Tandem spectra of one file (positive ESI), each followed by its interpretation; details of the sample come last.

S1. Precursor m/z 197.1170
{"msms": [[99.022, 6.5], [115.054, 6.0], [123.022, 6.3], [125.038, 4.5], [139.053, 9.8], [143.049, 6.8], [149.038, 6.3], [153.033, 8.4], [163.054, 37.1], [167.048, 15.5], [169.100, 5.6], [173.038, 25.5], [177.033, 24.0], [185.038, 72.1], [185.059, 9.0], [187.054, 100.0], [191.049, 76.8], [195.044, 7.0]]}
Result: Small ions: 169.100 C13H13+. No formula scored well. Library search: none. RT = 272 s

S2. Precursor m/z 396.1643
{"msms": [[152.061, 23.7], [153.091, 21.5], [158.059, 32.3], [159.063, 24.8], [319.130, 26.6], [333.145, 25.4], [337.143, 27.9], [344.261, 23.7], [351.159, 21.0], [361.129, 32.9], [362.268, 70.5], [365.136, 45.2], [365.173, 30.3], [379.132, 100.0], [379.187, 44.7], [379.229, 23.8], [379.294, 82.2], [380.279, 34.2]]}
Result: Ion formula probably C19H26NO8+. The call may need more than this one scan. Much of the strong signal is not assigned to this ion. RT = 248 s

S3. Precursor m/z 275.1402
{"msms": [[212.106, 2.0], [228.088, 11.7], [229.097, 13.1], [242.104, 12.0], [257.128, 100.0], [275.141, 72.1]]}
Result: Precursor loses H2O to 257.128, C2H6O to 229.097. No formula scored well. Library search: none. RT = 259 s

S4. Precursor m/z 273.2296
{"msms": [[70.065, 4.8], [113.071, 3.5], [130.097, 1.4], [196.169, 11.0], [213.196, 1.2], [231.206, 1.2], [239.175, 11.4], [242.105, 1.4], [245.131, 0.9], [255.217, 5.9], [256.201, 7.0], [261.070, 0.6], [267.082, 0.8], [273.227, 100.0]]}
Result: Small ions: 130.097 C5H12N3O+, 113.071 C5H9N2O+, 70.065 C4H8N+. No formula scored well. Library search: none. RT = 267 s

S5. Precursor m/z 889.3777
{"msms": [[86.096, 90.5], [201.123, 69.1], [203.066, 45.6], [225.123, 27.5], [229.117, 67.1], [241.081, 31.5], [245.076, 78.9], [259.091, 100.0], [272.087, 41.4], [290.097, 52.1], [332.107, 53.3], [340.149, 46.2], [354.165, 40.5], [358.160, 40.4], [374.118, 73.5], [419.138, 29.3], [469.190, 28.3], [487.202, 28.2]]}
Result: Small ions: 86.096 C5H12N+. No formula scored well. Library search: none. RT = 258 s

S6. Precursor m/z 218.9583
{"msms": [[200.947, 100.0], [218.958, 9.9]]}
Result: Reads as inorganic or metal-containing ion. Confidence 0.65. RT = 243 s

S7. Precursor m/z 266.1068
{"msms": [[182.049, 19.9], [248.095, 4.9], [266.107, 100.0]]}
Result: Likely CSc1nc(NCC=C(C)CO)c2[nH]cnc2n1 (C11H15N5OS, [M+H]+). Class: Imidazopyrimidines. Confidence 0.80. RT = 257 s.
Structure candidates for C11H15N5OS [M+H]+, most likely first: CSc1nc(NCC=C(C)CO)c2[nH]cnc2n1 0.80; other 0.20
Fragment ions: 182.049 C6H8N5S+ (piece *Nc1nc(SC)nc2nc[nH]c12); 248.095 C11H14N5S+ (loss of H2O); 266.107 C11H16N5OS+ precursor

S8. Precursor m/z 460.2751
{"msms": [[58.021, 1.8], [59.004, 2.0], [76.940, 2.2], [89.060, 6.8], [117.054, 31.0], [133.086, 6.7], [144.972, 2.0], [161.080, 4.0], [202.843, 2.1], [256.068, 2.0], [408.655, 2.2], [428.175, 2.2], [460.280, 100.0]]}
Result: Small ions: 161.080 C7H13O4+, 133.086 C6H13O3+, 117.054 C5H9O3+, 89.060 C4H9O2+. No formula scored well. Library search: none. RT = 254 s

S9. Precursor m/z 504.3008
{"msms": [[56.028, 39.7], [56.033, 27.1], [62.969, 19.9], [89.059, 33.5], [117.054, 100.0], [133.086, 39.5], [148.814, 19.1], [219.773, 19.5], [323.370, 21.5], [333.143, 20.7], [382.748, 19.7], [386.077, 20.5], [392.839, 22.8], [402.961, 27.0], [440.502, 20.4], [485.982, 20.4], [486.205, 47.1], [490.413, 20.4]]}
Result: Ion formula probably C21H46NO12+. This scan alone may not settle the call. RT = 266 s

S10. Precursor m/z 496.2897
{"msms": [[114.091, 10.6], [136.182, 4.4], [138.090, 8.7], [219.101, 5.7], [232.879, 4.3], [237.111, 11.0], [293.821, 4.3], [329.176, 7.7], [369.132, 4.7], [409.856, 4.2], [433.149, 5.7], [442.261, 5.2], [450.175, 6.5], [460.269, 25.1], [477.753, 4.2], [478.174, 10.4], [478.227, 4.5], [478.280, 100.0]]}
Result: Ion formula probably C26H42NO8+. This ion alone may not settle the call. RT = 237 s

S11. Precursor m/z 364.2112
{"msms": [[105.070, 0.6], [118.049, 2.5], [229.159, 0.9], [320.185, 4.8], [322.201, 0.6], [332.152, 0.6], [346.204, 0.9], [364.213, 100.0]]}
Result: Tentative formulas, best first: C20H30NO5+ (score 0.93, explains 57%). The first would be C20H29NO5 as [M+H]+. Assuming C20H30NO5+: assigned ions: 320.185 C18H26NO4+, 118.049 C4H8NO3+, 105.070 C8H9+. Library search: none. RT = 260 s

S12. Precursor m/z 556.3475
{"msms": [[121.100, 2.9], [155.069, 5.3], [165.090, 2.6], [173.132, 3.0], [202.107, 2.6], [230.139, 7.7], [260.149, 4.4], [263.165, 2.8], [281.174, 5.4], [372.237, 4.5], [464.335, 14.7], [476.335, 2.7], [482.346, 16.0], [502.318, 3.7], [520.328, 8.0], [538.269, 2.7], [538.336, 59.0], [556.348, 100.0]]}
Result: Precursor loses H2O to 538.336, C2H2O3 to 482.346. Small ions: 173.132 C13H17+. No formula scored well. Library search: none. RT = 249 s

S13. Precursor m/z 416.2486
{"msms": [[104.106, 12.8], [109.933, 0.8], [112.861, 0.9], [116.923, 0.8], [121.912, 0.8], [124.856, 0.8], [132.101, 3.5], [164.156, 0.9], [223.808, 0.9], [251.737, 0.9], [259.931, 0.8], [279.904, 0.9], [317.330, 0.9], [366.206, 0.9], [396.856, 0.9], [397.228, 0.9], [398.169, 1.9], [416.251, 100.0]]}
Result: Small ions: 132.101 C6H14NO2+, 104.106 C5H14NO+. No formula scored well. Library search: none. RT = 243 s

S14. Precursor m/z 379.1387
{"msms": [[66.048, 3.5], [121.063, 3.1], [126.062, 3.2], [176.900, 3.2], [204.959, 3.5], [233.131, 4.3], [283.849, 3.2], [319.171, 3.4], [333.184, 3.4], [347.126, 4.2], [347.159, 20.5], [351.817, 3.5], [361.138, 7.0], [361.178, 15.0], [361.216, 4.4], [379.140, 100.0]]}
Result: Ion formula probably C19H23O8+. Possibly formed in the source. RT = 250 s

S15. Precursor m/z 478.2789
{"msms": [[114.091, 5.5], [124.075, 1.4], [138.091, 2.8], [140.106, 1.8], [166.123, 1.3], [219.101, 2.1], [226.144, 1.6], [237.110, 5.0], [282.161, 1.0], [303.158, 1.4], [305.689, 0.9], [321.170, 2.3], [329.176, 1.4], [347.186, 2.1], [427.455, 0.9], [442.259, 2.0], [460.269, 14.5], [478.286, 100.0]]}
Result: Small ions: 140.106 C8H14NO+, 138.091 C8H12NO+, 124.075 C7H10NO+, 114.091 C6H12NO+. No formula scored well. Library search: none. RT = 238 s

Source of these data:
Source given for the study: environmental samples
Acquired on: LTQ Orbitrap Elite
Study design: Marine dissolved organic matter was collected from a pier over a diel cycle in 2022 and profiled by non-targeted LC-MS/MS in positive mode.
Run details: extract: PPL solid-phase extraction; method: positive mode DDA LC-MS/MS, LTQ Orbitrap Elite; setting: coastal pier, diel sampling; material: seawater dissolved organic matter
Dataset: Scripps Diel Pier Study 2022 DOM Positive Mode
